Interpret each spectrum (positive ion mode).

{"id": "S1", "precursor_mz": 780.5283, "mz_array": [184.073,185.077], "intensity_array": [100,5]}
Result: Best ion formula, uncertain: C43H75NO9P+. Elutes at 18.9 min.
Assigned peaks: m/z 184.073 C5H15NO4P+

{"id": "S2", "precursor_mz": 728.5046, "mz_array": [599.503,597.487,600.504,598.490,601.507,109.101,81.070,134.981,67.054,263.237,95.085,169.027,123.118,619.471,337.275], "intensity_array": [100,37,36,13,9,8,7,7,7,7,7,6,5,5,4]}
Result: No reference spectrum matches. Candidate ion formulas, none certain: C43H71NO6P+ (100% of fragment height). Elutes at 18.9 min.

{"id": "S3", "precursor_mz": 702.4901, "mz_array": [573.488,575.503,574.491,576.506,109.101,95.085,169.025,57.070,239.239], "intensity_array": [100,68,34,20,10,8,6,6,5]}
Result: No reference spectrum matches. Candidate ion formulas, none certain: C41H69NO6P+ (100% of fragment height). Elutes at 19.0 min.

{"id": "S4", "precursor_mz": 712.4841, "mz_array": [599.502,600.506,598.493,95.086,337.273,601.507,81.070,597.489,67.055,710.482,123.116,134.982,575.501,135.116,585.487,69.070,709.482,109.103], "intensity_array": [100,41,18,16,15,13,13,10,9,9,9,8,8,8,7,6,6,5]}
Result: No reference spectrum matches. Candidate ion formulas, none certain: C37H72NNaO8P+ (96% of fragment height). Elutes at 19.4 min.

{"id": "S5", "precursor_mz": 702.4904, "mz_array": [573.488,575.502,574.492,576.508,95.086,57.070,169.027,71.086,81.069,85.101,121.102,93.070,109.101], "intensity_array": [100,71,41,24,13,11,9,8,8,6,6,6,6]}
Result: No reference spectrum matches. Candidate ion formulas, none certain: C41H69NO6P+ (100% of fragment height). Elutes at 19.5 min.

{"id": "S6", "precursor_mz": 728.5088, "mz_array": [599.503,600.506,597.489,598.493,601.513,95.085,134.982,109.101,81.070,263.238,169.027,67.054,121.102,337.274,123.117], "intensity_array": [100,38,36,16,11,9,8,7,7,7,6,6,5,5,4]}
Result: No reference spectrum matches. Candidate ion formulas, none certain: C41H71NNaO8+ (95% of fragment height). Elutes at 19.5 min.

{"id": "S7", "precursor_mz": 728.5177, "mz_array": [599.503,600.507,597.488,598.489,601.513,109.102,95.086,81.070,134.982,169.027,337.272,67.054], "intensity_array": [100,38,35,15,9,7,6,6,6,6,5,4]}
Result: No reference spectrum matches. Candidate ion formulas, none certain: C43H70NO8+ (92% of fragment height). Elutes at 19.6 min.

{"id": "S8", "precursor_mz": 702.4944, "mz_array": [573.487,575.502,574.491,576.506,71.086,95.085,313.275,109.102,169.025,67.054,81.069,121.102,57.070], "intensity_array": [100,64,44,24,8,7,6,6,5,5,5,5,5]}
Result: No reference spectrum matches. Candidate ion formulas, none certain: C41H68NO8+ (96% of fragment height); C39H69NNaO8+ (100% of fragment height). Elutes at 19.7 min.

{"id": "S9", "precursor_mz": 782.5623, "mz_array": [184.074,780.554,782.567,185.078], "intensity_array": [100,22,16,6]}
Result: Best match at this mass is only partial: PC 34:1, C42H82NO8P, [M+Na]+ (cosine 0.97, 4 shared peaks). No confident formula. Elutes at 19.8 min.

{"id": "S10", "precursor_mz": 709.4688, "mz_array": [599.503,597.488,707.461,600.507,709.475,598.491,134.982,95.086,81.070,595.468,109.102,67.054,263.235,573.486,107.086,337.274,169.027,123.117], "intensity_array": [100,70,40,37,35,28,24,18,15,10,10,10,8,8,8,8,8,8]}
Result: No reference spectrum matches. No confident formula. Elutes at 19.8 min.

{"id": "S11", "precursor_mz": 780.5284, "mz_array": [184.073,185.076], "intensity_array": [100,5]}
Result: Best ion formula, uncertain: C43H75NO9P+. Elutes at 20.0 min.
Assigned peaks: m/z 184.073 C5H15NO4P+

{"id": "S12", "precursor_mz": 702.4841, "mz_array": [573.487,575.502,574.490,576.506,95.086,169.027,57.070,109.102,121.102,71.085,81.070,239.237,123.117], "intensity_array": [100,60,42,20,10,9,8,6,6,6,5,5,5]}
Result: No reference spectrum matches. No confident formula. Elutes at 20.1 min.

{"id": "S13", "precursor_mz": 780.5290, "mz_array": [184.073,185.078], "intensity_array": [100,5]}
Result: Best ion formula, uncertain: C43H75NO9P+. Elutes at 20.1 min.
Assigned peaks: m/z 184.073 C5H15NO4P+

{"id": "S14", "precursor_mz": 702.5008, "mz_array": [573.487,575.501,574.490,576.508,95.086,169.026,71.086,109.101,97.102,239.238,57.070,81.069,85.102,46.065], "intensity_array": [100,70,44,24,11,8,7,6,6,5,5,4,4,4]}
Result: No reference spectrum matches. Candidate ion formulas, none certain: C41H68NO8+ (95% of fragment height). Elutes at 20.2 min.

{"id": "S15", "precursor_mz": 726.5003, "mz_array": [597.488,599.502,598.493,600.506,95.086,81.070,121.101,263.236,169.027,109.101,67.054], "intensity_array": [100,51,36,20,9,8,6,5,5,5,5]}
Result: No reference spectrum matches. Candidate ion formulas, none certain: C43H68NO8+ (97% of fragment height). Elutes at 20.5 min.

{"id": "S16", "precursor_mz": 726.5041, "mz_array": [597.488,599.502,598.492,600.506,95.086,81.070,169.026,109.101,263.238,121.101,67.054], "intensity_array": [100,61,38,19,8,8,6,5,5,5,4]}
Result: Best ion formula, uncertain: C38H74NNaO8P+. This ion alone may not settle the call. Confidence 0.78. Elutes at 20.6 min.
Assigned peaks: m/z 67.054 C5H7+; m/z 81.070 C6H9+; m/z 95.086 C7H11+; m/z 109.101 C8H13+; m/z 121.101 C9H13+; m/z 599.502 C37H68NaO4+

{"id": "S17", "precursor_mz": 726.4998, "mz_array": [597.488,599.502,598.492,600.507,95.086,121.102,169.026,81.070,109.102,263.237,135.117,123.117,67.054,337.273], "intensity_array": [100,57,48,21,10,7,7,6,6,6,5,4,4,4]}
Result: Best ion formula, uncertain: C38H74NNaO8P+. This ion alone may not settle the call. Confidence 0.50. Elutes at 20.8 min.
Assigned peaks: m/z 67.054 C5H7+; m/z 81.070 C6H9+; m/z 95.086 C7H11+; m/z 109.102 C8H13+; m/z 121.102 C9H13+; m/z 123.117 C9H15+; m/z 135.117 C10H15+; m/z 599.502 C37H68NaO4+

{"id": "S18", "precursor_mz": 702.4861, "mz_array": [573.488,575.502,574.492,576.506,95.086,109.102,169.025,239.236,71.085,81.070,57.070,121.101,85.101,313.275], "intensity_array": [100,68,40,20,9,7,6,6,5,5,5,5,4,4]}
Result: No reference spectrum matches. No confident formula. Elutes at 22.0 min.

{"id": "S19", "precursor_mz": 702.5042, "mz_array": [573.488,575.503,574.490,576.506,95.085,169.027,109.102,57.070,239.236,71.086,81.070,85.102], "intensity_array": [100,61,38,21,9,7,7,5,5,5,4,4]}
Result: Best ion formula, uncertain: C38H73NO8P+. This spectrum alone may not be enough to confirm it. Confidence 0.65. Elutes at 22.3 min.
Assigned peaks: m/z 57.070 C4H9+; m/z 71.086 C5H11+; m/z 81.070 C6H9+; m/z 85.102 C6H13+; m/z 95.085 C7H11+; m/z 109.102 C8H13+; m/z 239.236 C16H31O+; m/z 573.488 C37H65O4+

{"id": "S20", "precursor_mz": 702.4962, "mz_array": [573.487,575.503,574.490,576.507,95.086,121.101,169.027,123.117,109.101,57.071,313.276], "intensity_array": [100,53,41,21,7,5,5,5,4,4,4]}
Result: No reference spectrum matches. Candidate ion formulas, none certain: C41H68NO8+ (100% of fragment height). Elutes at 22.4 min.

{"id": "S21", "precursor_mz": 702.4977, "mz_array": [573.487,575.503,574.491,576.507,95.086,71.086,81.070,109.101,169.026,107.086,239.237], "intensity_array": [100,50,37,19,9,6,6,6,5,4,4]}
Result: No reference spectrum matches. Candidate ion formulas, none certain: C41H68NO8+ (96% of fragment height). Elutes at 22.6 min.

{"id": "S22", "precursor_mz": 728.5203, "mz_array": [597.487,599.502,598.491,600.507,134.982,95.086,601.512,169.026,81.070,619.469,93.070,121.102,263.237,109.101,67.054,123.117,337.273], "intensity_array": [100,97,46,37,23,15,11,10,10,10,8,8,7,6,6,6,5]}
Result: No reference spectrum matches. Candidate ion formulas, none certain: C38H76NNaO8P+ (100% of fragment height). Elutes at 22.7 min.

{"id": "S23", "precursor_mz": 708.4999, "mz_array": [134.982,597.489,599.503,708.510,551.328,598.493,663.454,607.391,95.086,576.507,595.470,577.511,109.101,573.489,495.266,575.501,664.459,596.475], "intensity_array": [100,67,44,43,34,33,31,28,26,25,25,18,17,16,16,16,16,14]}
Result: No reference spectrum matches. No confident formula. Elutes at 22.8 min.

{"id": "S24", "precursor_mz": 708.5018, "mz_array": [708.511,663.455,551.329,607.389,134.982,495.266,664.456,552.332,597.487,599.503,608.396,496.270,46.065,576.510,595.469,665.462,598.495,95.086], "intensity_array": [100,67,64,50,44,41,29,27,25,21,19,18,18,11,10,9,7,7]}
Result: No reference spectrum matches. No confident formula. Elutes at 22.9 min.

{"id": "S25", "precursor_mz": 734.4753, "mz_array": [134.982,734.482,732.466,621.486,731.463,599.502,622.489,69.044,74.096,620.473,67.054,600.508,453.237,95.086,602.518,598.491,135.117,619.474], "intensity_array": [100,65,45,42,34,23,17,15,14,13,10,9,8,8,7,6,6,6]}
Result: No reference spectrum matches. No confident formula. Elutes at 23.5 min.

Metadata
MS platform: impact II
Method: reversed-phase, positive mode
Run type: blank
Dataset: MetaboLights MTBLS1572 - GNPS Comparison of Full-Scan, Data-Dependent, and Data-Independent Acquisition Modes in Liquid Chromatography-Mass Spectrometry Based Untargeted Metabolomics.
Tags: GNPS Metabolomics MetaboLights
